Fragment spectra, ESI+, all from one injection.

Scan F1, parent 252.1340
70.0655:100[C4H8N+] 84.0809:17[C5H10N+] 86.0601:13[C4H8NO+] 96.0809:8[C6H10N+] 98.0602:21[C5H8NO+] 100.0757:9[C5H10NO+] 110.0716:7[C5H8N3+] 112.0761:15[C6H10NO+] 112.1124:22[C7H14N+] 115.0867:13[C5H11N2O+] 126.0550:16[C6H8NO2+] 127.0869:9[C6H11N2O+] 129.1027:16[C6H13N2O+] 134.0973:9[C9H12N+] 139.0867:9[C7H11N2O+] 140.0712:9[C7H10NO2+] 141.1026:13[C7H13N2O+] 143.1181:61[C7H15N2O+] 153.1026:16[C8H13N2O+] 155.1192:8[C8H15N2O+] 165.0664:7[C8H9N2O2+] 169.0972:8[C8H13N2O2+] 181.0983:9[C9H13N2O2+] 183.1497:52 193.0978:9[C10H13N2O2+] 209.0925:17[C10H13N2O3+] 209.1290:9[C11H17N2O2+] 236.1396:18
What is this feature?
Ion C12H18N3O3+, likely [M+H]+ of C12H17N3O3; structure open. A better scan would help confirm this. Observed at 67 s.

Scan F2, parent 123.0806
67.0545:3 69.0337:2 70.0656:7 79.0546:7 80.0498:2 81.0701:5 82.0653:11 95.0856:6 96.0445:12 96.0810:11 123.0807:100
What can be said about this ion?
Mass differences fit CO to 95.0856, C2H2O to 81.0701. Small ions: 95.0856 C7H11+, 82.0653 C5H8N+, 81.0701 C6H9+, 80.0498 C5H6N+, 79.0546 C6H7+, 69.0337 C4H5O+, 67.0545 C5H7+. Observed at 66 s.

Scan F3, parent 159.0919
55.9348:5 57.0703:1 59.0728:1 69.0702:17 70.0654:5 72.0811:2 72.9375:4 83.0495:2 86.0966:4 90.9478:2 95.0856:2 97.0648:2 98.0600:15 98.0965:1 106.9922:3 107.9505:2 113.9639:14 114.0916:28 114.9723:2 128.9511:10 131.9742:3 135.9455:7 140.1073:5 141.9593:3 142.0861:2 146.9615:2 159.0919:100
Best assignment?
Tentative composition C10H11N2+. A better scan would help confirm this. Observed at 68 s.

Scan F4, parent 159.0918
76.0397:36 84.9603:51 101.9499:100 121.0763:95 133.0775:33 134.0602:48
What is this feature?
Tentative composition C10H11N2+. Some main peaks are unassigned, so the spectrum may be mixed. Observed at 69 s.

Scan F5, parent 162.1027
80.0496:3[C5H6N+] 94.0652:4[C6H8N+] 105.0335:8 121.0760:10[C7H9N2+] 134.0613:2 144.0817:2 162.1026:100[precursor]
What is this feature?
Tentative composition C9H12N3+. Observed at 68 s.

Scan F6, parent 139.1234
57.0337:1 68.0499:1[C4H6N+] 69.0451:3[C3H5N2+] 70.0654:3[C4H8N+] 80.0497:16[C5H6N+] 81.0338:2 82.0531:2 83.0605:3[C4H7N2+] 94.0651:4[C6H8N+] 95.0494:1 96.0808:7[C6H10N+] 97.0762:3[C5H9N2+] 98.0602:5 111.0558:1 111.0917:3[C6H11N2+] 111.9685:3 112.0759:12 122.0603:3 124.0638:1 139.1233:100[precursor]
Annotation?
Tentative composition C8H15N2+. Observed at 65 s.

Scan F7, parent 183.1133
70.0654:13[C4H8N+] 72.0811:100[C4H10N+] 84.0811:6[C5H10N+] 86.0603:6[C4H8NO+] 98.0603:6[C5H8NO+] 109.0648:4[C7H9O+] 112.0758:7[C6H10NO+] 114.0551:11[C5H8NO2+] 115.0869:4[C5H11N2O+] 126.0915:6[C7H12NO+] 129.1026:49[C6H13N2O+] 140.0710:11[C7H10NO2+] 140.1071:8[C8H14NO+] 143.1184:4 154.0866:16[C8H12NO2+] 167.0820:9[C8H11N2O2+] 167.1179:7 168.1022:10
What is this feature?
Tentative composition C9H15N2O2+. A better scan would help confirm this. Observed at 68 s.

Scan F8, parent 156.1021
56.0501:3[C3H6N+] 57.0340:4[C3H5O+] 58.0656:2[C3H8N+] 69.0339:3[C4H5O+] 70.0653:7[C4H8N+] 72.0811:19[C4H10N+] 82.0653:9[C5H8N+] 86.0967:5[C5H12N+] 88.0757:2[C4H10NO+] 93.0702:3[C7H9+] 95.0855:5[C7H11+] 96.0808:4[C6H10N+] 97.0651:11[C6H9O+] 99.0917:46 100.0761:3[C5H10NO+] 100.0951:3 110.0604:5[C6H8NO+] 111.0806:4[C7H11O+] 112.0757:5[C6H10NO+] 114.0917:13[C6H12NO+] 124.0763:8[C7H10NO+] 128.1075:5[C7H14NO+] 138.0918:25[C8H12NO+] 139.0757:7[C8H11O2+] 139.0863:3 156.1021:100[precursor]
Which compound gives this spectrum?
Ion C8H14NO2+, likely [M+H]+ of C8H13NO2; structure open. Observed at 65 s.

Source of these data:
Species: Homo sapiens
MS platform: Q Exactive
Method: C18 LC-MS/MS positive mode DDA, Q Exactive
Material: tooth crown (enamel and dentin)
Treatment: hydrogen peroxide bleaching
Study: phase 3 300 human teeth samples
Repository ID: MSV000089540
